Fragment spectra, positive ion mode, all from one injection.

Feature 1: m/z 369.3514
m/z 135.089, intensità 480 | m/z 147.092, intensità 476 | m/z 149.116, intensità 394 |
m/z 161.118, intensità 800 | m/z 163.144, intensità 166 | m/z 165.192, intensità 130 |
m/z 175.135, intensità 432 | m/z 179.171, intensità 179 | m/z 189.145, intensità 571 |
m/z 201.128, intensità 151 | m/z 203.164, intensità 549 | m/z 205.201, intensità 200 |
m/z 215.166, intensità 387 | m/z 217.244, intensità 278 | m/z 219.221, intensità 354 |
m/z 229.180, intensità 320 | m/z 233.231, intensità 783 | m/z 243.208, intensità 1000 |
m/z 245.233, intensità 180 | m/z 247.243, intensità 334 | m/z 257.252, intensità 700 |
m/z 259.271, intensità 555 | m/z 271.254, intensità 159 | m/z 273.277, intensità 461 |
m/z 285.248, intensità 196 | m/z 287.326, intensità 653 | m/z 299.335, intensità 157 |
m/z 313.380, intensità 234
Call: Ion formula C27H45+; adduct and structure open. This scan alone may not settle the call. Much of the strong signal is not assigned to this ion. Retention time: 1780 s.

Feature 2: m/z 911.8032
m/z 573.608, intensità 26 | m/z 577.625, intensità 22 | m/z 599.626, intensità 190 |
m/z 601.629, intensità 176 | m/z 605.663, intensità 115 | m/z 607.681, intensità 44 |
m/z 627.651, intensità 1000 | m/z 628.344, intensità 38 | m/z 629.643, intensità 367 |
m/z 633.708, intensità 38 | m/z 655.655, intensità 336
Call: Ion formula C57H108NaO6+; adduct and structure open. This scan alone may not settle the call. Retention time: 1786 s.

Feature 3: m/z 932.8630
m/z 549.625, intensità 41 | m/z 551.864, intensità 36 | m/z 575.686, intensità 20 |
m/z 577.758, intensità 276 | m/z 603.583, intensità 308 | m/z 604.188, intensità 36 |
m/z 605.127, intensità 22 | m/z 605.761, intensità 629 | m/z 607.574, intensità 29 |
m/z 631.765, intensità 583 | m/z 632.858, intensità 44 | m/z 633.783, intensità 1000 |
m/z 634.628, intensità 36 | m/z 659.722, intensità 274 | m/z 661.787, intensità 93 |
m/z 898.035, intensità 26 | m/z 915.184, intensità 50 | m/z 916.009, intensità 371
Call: Tentative composition C59H114NO6+. Retention time: 1789 s.

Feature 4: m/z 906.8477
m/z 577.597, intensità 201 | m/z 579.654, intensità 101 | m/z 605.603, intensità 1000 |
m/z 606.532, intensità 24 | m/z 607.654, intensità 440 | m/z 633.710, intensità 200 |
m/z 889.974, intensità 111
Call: Tentative composition C57H112NO6+. Retention time: 1791 s.

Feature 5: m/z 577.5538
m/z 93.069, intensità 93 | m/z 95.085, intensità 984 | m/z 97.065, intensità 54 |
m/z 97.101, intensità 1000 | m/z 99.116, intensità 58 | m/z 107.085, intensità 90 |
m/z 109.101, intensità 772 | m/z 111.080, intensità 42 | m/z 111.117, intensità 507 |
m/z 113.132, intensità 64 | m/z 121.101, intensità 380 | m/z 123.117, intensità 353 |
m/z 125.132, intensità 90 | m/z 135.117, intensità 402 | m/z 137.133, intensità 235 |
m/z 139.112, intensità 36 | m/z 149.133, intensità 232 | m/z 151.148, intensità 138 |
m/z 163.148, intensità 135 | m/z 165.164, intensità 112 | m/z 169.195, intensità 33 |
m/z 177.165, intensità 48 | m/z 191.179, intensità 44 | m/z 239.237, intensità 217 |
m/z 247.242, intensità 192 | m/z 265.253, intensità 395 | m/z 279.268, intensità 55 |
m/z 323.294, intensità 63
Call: Candidate ion formulas, none certain: C38H73O3+ (100% of fragment height). Under C38H73O3+: fragment formulas: 323.294 C21H39O2+, 265.253 C18H33O+, 247.242 C18H31+, 239.237 C16H31O+, 191.179 C14H23+, 177.165 C13H21+, 165.164 C12H21+, 163.148 C12H19+, 151.148 C11H19+, 149.133 C11H17+, 137.133 C10H17+, 135.117 C10H15+, 125.132 C9H17+, 123.117 C9H15+, 121.101 C9H13+, 113.132 C8H17+, 111.117 C8H15+, 111.080 C7H11O+, 109.101 C8H13+, 107.085 C8H11+, 99.116 C7H15+, 97.101 C7H13+, 97.065 C6H9O+, 95.085 C7H11+, 93.069 C7H9+. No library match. Retention time: 1792 s.

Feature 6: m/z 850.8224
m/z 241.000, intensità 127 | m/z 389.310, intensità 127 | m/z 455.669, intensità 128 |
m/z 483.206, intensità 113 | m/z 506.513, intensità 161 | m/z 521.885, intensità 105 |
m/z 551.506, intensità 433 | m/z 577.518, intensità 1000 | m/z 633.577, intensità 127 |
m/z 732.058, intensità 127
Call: Ion formula C54H108NO5+; adduct and structure open. Retention time: 1793 s.

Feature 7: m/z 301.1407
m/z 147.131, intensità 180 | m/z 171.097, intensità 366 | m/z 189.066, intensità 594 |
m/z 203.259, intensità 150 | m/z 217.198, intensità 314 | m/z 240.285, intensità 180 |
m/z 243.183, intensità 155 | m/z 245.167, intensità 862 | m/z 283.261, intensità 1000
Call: Tentative composition C16H22NaO4+. This scan alone may not settle the call. Retention time: 1797 s.

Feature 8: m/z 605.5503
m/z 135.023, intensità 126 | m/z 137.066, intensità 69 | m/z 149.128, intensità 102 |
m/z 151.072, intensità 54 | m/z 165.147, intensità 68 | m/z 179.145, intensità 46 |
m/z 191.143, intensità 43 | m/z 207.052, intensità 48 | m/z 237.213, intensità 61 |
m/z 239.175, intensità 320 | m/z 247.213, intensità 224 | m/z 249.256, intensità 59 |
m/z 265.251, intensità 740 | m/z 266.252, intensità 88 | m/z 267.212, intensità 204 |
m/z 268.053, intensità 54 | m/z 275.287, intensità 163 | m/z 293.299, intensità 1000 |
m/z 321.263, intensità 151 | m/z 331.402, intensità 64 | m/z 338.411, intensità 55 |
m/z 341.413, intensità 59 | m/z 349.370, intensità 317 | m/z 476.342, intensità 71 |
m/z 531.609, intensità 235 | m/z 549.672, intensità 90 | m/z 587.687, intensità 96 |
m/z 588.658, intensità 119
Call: Tentative composition C39H73O4+. This scan alone may not settle the call. Retention time: 1805 s.

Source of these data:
Organism: Homo sapiens
Acquired on: LTQ Orbitrap Velos
Sample metadata: genotype: ZIKV NS4B expression; method: positive ion mode lipidomics, LC-MS/MS; material: cultured cells (lipid extract); strain: HEK293T cell line
Dataset: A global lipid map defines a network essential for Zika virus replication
Tags: lipidomics, Zika virus
MassIVE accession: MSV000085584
